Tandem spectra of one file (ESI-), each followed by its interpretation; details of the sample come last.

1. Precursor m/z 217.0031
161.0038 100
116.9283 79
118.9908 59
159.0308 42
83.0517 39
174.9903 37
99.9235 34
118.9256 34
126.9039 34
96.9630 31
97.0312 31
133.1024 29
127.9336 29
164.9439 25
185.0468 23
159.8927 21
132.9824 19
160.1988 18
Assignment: Precursor loses C2H2O to 174.9903. Formula: undetermined. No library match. Retention time: 3.7 min.

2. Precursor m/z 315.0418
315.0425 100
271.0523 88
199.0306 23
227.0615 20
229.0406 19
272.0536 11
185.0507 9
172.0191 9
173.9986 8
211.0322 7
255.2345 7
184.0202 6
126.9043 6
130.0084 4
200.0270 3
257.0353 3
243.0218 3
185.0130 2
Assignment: Precursor loses CO2 to 271.0523, C3H2O3 to 229.0406. Ranked ion formulas (unconfirmed): C10H11N4O6S-, score 0.72. Top candidate: [M-H]- of C10H12N4O6S. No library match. Retention time: 3.7 min.

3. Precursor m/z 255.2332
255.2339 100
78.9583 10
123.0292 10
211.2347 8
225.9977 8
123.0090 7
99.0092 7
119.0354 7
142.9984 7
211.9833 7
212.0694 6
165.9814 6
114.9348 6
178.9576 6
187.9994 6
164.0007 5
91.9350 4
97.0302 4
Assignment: Formula: undetermined. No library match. Retention time: 3.7 min.
